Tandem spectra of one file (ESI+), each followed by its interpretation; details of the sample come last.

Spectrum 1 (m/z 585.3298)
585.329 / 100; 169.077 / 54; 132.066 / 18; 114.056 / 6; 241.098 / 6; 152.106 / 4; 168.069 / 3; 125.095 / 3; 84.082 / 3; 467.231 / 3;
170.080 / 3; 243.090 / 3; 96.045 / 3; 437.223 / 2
Small ions: 132.066 C5H10NO3+, 114.056 C5H8NO2+. Formula: undetermined. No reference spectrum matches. RT = 6.8 min

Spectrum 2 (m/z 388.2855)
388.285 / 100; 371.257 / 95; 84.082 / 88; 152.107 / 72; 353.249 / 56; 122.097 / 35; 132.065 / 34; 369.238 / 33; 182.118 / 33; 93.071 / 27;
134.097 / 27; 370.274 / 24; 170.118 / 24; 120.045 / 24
Losses from the precursor: H2O + NH3 to 353.249. Ion formula probably C24H38NO3+. RT = 6.8 min.
Candidates for C24H34O3 [M+NH4]+, with the chance of each: Rimexolone, CCC(=O)C1(C)C(C)CC2C3CCC4=CC(=O)C=CC4(C)C3C(O)CC21C (0.07); 3-Oxo-5beta-chola-7,9(11)-dien-24-oic Acid, CC(CCC(=O)O)C1CCC2C3=CCC4CC(=O)CCC4(C)C3=CCC21C (0.04); something else (0.89)

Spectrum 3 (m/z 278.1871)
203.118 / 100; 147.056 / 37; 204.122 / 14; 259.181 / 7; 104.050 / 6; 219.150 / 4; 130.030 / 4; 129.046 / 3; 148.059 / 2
Small ions: 104.050 C7H6N+. Formula candidates: C15H24N3O2+ 0.73. If right, neutral C15H23N3O2, [M+H]+. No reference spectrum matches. RT = 6.8 min

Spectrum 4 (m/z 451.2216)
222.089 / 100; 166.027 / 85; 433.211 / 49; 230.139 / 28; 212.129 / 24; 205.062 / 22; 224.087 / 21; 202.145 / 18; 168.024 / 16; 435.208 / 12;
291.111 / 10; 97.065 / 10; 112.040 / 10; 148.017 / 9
Losses from the precursor: H2O to 433.211. Small ions: 112.040 C5H6NO2+. Formula: undetermined. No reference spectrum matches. RT = 6.8 min

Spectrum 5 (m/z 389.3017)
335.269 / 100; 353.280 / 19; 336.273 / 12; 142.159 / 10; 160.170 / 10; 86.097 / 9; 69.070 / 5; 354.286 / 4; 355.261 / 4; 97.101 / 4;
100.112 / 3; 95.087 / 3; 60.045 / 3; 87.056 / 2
Losses from the precursor: 2 H2O to 353.280. Likely formula C20H40N2O5 ([M+H]+, ion C20H41N2O5+). Class: Carboxylic acids and derivatives. RT = 6.9 min

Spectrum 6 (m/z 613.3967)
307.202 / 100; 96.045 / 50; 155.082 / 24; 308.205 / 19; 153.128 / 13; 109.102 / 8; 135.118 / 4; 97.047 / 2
Ion formula probably C34H53N4O6+. RT = 6.9 min

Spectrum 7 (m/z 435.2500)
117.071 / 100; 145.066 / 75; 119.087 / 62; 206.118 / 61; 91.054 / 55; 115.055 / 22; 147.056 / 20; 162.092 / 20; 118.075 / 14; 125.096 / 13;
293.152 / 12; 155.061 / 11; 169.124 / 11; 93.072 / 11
Small ions: 169.124 C10H17O2+, 119.087 C9H11+, 117.071 C9H9+, 115.055 C9H7+, 91.054 C7H7+. Commonly read as 91.054 (benzyl or tropylium), though other structures fit. Formula candidates: C23H35N2O6+ 0.41. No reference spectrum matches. RT = 7.0 min

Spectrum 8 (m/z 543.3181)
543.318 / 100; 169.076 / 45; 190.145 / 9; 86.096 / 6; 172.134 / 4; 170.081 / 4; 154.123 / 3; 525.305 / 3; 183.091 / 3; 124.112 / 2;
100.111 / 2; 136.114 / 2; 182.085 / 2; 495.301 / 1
Small ions: 124.112 C8H14N+, 86.096 C5H12N+. Formula: undetermined. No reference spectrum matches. RT = 7.0 min

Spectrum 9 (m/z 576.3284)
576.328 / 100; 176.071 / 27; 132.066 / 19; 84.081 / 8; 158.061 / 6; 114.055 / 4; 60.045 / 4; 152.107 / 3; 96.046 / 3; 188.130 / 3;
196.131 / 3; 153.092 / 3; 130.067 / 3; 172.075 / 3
Small ions: 132.066 C5H10NO3+, 114.055 C5H8NO2+, 96.046 C5H6NO+, 84.081 C5H10N+, 60.045 C2H6NO+. Commonly read as 84.081 (lysine or pipecolate immonium), though other structures fit. Formula candidates: C26H52NNaO9P+ 0.69. If right, neutral C26H52NO9P, [M+Na]+. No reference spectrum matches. RT = 7.0 min

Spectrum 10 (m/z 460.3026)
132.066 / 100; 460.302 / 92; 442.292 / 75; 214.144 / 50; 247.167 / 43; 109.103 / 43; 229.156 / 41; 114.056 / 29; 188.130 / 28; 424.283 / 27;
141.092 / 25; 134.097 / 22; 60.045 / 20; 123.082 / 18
Losses from the precursor: H2O to 442.292, 2 H2O to 424.283. Ion formula probably C22H42N3O7+. This ion alone may not settle the call. RT = 7.0 min

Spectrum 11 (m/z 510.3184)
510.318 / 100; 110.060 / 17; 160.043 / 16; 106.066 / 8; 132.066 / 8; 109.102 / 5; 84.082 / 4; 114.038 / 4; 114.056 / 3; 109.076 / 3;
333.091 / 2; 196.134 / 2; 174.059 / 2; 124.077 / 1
Small ions: 132.066 C5H10NO3+, 114.056 C5H8NO2+, 109.102 C8H13+, 106.066 C7H8N+, 84.082 C5H10N+. Commonly read as 84.082 (lysine or pipecolate immonium), though other structures fit. Formula: undetermined. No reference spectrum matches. RT = 7.0 min

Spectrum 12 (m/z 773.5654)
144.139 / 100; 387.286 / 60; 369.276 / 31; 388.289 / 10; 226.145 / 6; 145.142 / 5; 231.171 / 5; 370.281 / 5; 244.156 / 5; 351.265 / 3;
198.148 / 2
Ion formula probably C40H77N4O10+. This ion alone may not settle the call. RT = 7.1 min

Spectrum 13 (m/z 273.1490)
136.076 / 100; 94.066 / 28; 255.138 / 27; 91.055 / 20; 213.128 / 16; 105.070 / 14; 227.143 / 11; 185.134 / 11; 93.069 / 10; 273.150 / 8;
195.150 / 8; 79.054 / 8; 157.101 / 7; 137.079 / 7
Losses from the precursor: H2O to 255.138, CH2O2 to 227.143, C2H4O2 to 213.128. Ion formula probably C17H21O3+. Some main peaks are unassigned, so the spectrum may be mixed. RT = 7.2 min

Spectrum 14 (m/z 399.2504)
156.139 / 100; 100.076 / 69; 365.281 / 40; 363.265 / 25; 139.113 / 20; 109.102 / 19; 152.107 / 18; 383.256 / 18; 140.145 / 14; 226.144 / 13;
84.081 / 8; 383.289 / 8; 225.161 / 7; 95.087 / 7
Ion formula probably C20H35N2O6+. This ion alone may not settle the call. RT = 7.2 min

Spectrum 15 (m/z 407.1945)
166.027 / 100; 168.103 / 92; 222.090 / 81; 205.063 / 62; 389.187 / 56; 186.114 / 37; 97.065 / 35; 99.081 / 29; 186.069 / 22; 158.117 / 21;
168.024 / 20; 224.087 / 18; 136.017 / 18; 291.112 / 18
Losses from the precursor: H2O to 389.187. Formula candidates: C22H28N2NaO4+ 0.12. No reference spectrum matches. RT = 7.2 min

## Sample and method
Source: Streptomyces sp. BRA-346
MS platform: ESI-qQTOF Impact II
Run details: treatment: ampicillin; medium: A1 medium; dose: 100 ug/ml
Dataset: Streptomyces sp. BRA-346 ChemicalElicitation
